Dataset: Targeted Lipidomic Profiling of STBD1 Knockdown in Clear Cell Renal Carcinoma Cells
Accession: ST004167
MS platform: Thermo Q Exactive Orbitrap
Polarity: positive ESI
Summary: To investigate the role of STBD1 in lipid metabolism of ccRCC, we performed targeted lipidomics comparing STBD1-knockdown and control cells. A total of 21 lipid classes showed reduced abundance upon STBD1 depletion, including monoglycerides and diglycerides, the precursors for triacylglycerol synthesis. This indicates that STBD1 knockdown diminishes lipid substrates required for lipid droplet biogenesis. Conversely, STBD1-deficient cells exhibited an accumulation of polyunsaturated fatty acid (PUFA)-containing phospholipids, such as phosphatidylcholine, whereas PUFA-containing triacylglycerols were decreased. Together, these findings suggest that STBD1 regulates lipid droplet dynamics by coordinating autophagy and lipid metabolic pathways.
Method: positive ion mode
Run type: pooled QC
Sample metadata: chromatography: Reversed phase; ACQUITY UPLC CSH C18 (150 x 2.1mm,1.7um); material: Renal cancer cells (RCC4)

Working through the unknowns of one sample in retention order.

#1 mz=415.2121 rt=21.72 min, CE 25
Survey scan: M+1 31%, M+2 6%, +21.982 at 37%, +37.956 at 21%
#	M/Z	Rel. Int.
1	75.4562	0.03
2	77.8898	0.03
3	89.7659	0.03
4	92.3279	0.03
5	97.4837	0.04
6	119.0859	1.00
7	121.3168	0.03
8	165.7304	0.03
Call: Best ion formula, uncertain: C24H31O6+. A better scan would help confirm this.
Peak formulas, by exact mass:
119.0859: C9H11+
Possible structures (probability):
0.28 Schizandrin, COc1cc2c(c(OC)c1OC)-c1c(cc(OC)c(OC)c1OC)CC(C)(O)C(C)C2 as [M+H-H2O]+
0.05 Dimethyldibenzylidene sorbitol, Cc1ccc(C2OC3COC(c4ccc(C)c(C)c4)OC3C(C(O)CO)O2)cc1C as [M+H]+
0.67 not listed

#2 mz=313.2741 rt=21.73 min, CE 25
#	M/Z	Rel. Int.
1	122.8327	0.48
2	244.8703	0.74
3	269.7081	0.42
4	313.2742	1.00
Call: Best ion formula, uncertain: C19H37O3+. A better scan would help confirm this. Some main peaks are unassigned, so the spectrum may be mixed. The spectrum may be mixed.

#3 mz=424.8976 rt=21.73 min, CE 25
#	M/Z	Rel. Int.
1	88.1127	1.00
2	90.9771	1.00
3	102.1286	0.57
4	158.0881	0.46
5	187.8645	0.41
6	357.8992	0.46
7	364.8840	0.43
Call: Reads as inorganic or metal-containing ion. A better scan would help confirm this. The spectrum may be mixed.

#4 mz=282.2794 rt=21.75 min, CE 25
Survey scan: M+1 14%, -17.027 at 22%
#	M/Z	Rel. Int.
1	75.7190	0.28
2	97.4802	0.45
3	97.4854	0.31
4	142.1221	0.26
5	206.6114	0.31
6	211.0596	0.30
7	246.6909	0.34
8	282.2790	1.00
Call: Best ion formula, uncertain: C18H36NO+. A better scan would help confirm this. Some main peaks are unassigned, so the spectrum may be mixed.

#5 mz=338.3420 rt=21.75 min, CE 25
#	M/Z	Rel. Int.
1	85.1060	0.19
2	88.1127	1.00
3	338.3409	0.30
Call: Best ion formula, uncertain: C22H44NO+. A better scan would help confirm this. The spectrum may be mixed.
Peak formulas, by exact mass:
338.3409: C22H44NO+ (precursor)
88.1127: C5H14N+
Possible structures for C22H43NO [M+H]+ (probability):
0.28 N-pentylheptadec-9-enamide, CCCCCCCC=CCCCCCCCC(=O)NCCCCC
0.72 not listed

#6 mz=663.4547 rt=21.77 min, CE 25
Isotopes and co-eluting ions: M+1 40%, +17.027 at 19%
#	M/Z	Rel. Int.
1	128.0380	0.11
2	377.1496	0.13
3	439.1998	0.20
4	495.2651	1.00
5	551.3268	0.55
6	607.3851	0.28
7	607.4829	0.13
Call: Ion formula C42H64O4P+; adduct and structure open. A better scan would help confirm this.

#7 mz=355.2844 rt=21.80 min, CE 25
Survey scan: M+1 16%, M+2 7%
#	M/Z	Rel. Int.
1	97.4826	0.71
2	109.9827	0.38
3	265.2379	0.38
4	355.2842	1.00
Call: Best ion formula, uncertain: C21H39O4+. A better scan would help confirm this.

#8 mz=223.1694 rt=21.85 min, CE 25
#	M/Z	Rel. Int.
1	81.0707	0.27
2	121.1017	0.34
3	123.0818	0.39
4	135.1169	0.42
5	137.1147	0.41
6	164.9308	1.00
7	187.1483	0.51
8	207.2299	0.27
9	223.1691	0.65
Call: Best ion formula, uncertain: C14H23O2+. The spectrum may be mixed.
Peak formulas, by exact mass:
223.1691: C14H23O2+ (precursor)
187.1483: C14H19+
135.1169: C10H15+
123.0818: C8H11O+
121.1017: C9H13+
81.0707: C6H9+
Possible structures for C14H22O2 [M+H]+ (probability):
0.17 2-ethenyl-2,9,10-trimethyl-1-oxaspiro[4.5]decan-6-one, C=CC1(C)CCC2(O1)C(=O)CCC(C)C2C
0.12 2-ethenyl-2,6,6-trimethyl-1-oxaspiro[4.5]decan-10-one, C=CC1(C)CCC2(O1)C(=O)CCCC2(C)C
0.08 CCCC(C(=O)O)=C1CC2CCCC2(C)C1
0.05 C=C1CCC2C(CC2(C)C)C(=O)CCC1O
0.58 not listed
